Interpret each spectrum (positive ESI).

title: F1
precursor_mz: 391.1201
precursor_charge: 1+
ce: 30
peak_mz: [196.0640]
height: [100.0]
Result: Best ion formula, uncertain: C12H27N2O8S2+. Another ion of the same compound would help confirm this. Confidence 0.57. tR 0.4 min.
Peak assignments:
m/z 196.0640 C6H14NO4S+

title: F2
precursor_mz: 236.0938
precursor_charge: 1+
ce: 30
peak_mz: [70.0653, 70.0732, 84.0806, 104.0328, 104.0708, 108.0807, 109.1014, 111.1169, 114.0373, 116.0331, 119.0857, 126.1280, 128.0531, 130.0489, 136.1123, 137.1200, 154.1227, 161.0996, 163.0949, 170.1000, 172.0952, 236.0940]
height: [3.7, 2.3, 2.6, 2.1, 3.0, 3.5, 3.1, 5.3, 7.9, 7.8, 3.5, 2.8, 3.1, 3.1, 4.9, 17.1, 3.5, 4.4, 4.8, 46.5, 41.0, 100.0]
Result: By mass alone: 154.1227 C9H16NO+, 126.1280 C8H16N+, 119.0857 C9H11+, 111.1169 C8H15+, 109.1014 C8H13+, 108.0807 C7H10N+, 104.0708 C4H10NO2+, 84.0806 C5H10N+, 70.0653 C4H8N+. tR 0.6 min.

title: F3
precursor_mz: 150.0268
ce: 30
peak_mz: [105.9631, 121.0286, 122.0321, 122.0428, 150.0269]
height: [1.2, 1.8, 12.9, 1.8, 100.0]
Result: The ion is C8H5O3+. What was isolated is the M+1 isotope of that ion. tR 2.9 min.

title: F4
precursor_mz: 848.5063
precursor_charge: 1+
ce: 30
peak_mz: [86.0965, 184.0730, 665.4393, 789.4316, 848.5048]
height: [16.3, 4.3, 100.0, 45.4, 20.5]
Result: Ion C44H76NNaO11P+, likely [M+Na]+ of C44H76NO11P; structure open. Class: Glycerophospholipids. Confidence 0.73. tR 2.6 min.
Possible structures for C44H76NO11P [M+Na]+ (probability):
CCCCCC=CCC=CCC=CCCCCC(=O)OC(COC(=O)CC=CCC1C(O)CC(O)C1C=CC(O)CCCCC)COP(=O)([O-])OCC[N+](C)(C)C (0.11)
CCC=CCC=CCC=CCCCCCCCC(=O)OCC(COP(=O)([O-])OCC[N+](C)(C)C)OC(=O)CC=CCC1C(O)CC(O)C1C=CC(O)CCCCC (0.08)
none of these (0.81)
Peak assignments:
m/z 848.5048 C44H76NNaO11P+ (precursor)
m/z 789.4316 C41H67NaO11P+ loss of C3H9N
m/z 86.0965 C5H12N+

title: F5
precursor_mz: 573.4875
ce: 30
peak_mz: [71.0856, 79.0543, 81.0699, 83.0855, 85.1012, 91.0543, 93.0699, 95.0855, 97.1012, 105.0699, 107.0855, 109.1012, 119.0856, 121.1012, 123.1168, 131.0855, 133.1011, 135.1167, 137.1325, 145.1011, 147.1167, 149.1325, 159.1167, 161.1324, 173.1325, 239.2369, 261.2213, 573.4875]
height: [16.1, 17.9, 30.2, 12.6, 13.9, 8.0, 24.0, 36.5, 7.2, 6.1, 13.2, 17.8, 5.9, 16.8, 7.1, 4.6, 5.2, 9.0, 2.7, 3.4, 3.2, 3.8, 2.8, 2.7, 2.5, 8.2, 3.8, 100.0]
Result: Tentative formulas, best first: C37H65O4+ (score 0.83, explains 100%). Assuming C37H65O4+: main product ions: 261.2213 C18H29O+, 239.2369 C16H31O+, 173.1325 C13H17+, 161.1324 C12H17+, 159.1167 C12H15+, 149.1325 C11H17+, 147.1167 C11H15+, 145.1011 C11H13+, 137.1325 C10H17+, 135.1167 C10H15+, 133.1011 C10H13+, 131.0855 C10H11+, 123.1168 C9H15+, 119.0856 C9H11+, 109.1012 C8H13+, 107.0855 C8H11+, 105.0699 C8H9+, 97.1012 C7H13+, 95.0855 C7H11+, 93.0699 C7H9+, 91.0543 C7H7+, 85.1012 C6H13+, 83.0855 C6H11+, 81.0699 C6H9+, 79.0543 C6H7+, 71.0856 C5H11+. tR 4.7 min.

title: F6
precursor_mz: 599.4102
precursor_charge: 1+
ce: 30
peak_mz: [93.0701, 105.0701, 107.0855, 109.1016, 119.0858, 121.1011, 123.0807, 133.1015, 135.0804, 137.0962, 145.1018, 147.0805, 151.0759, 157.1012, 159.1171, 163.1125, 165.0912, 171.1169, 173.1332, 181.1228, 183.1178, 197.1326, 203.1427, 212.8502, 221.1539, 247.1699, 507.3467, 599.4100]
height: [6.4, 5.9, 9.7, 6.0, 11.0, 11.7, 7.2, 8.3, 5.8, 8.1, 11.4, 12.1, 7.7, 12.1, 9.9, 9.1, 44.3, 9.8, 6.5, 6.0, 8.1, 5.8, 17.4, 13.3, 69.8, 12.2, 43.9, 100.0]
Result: Best ion formula, uncertain: C40H55O4+. Confidence 0.81. tR 1.3 min.
Peak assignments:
m/z 599.4100 C40H55O4+ (precursor)
m/z 507.3467 C33H47O4+ loss of C7H8
m/z 247.1699 C16H23O2+
m/z 221.1539 C14H21O2+
m/z 203.1427 C14H19O+
m/z 197.1326 C15H17+
m/z 183.1178 C14H15+
m/z 181.1228 C11H17O2+
m/z 173.1332 C13H17+
m/z 171.1169 C13H15+
m/z 165.0912 C10H13O2+
m/z 163.1125 C11H15O+
m/z 159.1171 C12H15+
m/z 157.1012 C12H13+
m/z 151.0759 C9H11O2+
m/z 147.0805 C10H11O+
m/z 145.1018 C11H13+
m/z 137.0962 C9H13O+
m/z 135.0804 C9H11O+
m/z 133.1015 C10H13+
m/z 123.0807 C8H11O+
m/z 119.0858 C9H11+
m/z 109.1016 C8H13+
m/z 107.0855 C8H11+
m/z 105.0701 C8H9+
m/z 93.0701 C7H9+

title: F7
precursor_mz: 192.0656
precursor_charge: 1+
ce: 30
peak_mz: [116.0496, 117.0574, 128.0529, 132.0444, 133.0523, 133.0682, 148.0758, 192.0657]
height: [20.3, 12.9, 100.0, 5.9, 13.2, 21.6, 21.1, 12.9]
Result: Ion C10H10NO3+, likely [M+H]+ of C10H9NO3; structure open. Much of the strong signal is not assigned to this ion. tR 0.5 min.

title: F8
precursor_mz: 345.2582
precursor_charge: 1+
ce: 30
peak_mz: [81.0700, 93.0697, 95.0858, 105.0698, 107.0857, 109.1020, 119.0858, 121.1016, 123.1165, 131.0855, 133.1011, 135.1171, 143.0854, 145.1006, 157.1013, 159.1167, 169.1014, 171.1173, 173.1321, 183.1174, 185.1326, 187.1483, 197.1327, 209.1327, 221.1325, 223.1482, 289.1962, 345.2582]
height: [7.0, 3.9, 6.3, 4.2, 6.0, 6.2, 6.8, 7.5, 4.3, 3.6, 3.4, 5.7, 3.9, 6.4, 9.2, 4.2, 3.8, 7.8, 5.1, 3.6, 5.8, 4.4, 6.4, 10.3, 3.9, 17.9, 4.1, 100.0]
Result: Tentative formulas, best first: C26H33+ (score 0.82, explains 82%). Assuming C26H33+: fragments: 289.1962 C22H25+, 223.1482 C17H19+, 221.1325 C17H17+, 209.1327 C16H17+, 197.1327 C15H17+, 187.1483 C14H19+, 185.1326 C14H17+, 183.1174 C14H15+, 173.1321 C13H17+, 171.1173 C13H15+, 169.1014 C13H13+, 159.1167 C12H15+, 157.1013 C12H13+, 145.1006 C11H13+, 143.0854 C11H11+, 135.1171 C10H15+, 133.1011 C10H13+, 131.0855 C10H11+, 123.1165 C9H15+, 119.0858 C9H11+, 109.1020 C8H13+, 107.0857 C8H11+, 105.0698 C8H9+, 95.0858 C7H11+, 93.0697 C7H9+, 81.0700 C6H9+. Neutral losses: C4H8 to 289.1962. tR 3.5 min.

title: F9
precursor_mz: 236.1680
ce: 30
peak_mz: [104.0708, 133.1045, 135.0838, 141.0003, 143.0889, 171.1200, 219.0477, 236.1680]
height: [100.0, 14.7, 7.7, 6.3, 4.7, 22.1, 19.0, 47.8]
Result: Tentative formulas, best first: C11H26NO2S+ (score 0.86, explains 76%). Assuming C11H26NO2S+: assigned ions: 171.1200 C10H19S+, 143.0889 C8H15S+, 135.0838 C6H15OS+, 133.1045 C7H17S+, 104.0708 C4H10NO2+. tR 3.8 min.

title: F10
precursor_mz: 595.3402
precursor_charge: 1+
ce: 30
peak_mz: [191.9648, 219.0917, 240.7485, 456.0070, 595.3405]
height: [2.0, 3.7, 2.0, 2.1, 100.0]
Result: Best ion formula, uncertain: C34H52KO6+. Another ion of the same compound would help confirm this. tR 2.0 min.

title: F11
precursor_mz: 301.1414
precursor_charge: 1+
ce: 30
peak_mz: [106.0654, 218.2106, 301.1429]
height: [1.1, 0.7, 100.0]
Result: The ion is C16H22NaO4+. Another ion of the same compound would help confirm this. tR 3.8 min.

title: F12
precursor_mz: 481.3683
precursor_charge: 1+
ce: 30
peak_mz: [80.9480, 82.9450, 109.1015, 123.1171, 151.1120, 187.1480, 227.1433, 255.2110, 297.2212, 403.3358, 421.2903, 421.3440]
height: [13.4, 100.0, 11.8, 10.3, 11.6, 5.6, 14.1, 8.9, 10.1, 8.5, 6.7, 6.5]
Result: Best ion formula, uncertain: C32H49O3+. The call may need more than this one scan. Much of the strong signal is not assigned to this ion. tR 3.2 min.

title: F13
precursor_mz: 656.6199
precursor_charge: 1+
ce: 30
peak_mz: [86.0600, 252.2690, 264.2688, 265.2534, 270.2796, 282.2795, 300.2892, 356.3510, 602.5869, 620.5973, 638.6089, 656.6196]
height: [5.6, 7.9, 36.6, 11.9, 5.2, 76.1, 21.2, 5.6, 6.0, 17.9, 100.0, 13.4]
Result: A weak lead: Cer 40:0;O4, C40H81NO5, [M+H]+. Confidence 0.55. tR 6.9 min.
Peak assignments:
m/z 656.6196 C40H82NO5+ (precursor)
m/z 638.6089 C40H80NO4+ loss of H2O
m/z 620.5973 C40H78NO3+ loss of 2 H2O
m/z 602.5869 C40H76NO2+ loss of 3 H2O
m/z 300.2892 C18H38NO2+
m/z 282.2795 C18H36NO+
m/z 270.2796 C17H36NO+
m/z 265.2534 C18H33O+
m/z 264.2688 C18H34N+
m/z 252.2690 C17H34N+
m/z 86.0600 C4H8NO+

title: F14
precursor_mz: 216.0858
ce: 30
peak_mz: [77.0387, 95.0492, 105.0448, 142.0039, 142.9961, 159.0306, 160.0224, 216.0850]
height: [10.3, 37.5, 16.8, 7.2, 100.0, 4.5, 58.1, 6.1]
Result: Neutral losses: C4H8 to 160.0224. By mass alone: 105.0448 C6H5N2+, 95.0492 C6H7O+, 77.0387 C6H5+. tR 3.9 min.

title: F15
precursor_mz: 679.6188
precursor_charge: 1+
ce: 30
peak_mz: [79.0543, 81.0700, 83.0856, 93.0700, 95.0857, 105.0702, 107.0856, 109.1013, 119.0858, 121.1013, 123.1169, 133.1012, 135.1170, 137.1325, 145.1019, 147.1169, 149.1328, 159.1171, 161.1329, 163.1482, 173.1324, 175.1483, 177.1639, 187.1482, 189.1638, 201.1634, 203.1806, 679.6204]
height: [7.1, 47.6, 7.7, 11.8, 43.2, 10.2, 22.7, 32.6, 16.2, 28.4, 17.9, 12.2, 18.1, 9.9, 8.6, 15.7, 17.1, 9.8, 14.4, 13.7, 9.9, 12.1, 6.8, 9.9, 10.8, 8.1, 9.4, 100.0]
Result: Tentative formulas, best first: C50H79+ (score 0.87, explains 100%). Top candidate: [M+H]+ of C50H78. Assuming C50H79+: peaks explained: 203.1806 C15H23+, 201.1634 C15H21+, 189.1638 C14H21+, 187.1482 C14H19+, 177.1639 C13H21+, 175.1483 C13H19+, 173.1324 C13H17+, 163.1482 C12H19+, 161.1329 C12H17+, 159.1171 C12H15+, 149.1328 C11H17+, 147.1169 C11H15+, 145.1019 C11H13+, 137.1325 C10H17+, 135.1170 C10H15+, 133.1012 C10H13+, 123.1169 C9H15+, 119.0858 C9H11+, 109.1013 C8H13+, 107.0856 C8H11+, 105.0702 C8H9+, 95.0857 C7H11+, 93.0700 C7H9+, 83.0856 C6H11+, 81.0700 C6H9+, 79.0543 C6H7+. tR 7.1 min.

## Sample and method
Species: Arabidopsis thaliana
MS platform: Thermo Q Exactive HF hybrid Orbitrap
This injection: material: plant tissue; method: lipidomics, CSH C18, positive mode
Title: Arabidopsis Nit1 knockout metabolomics
Repository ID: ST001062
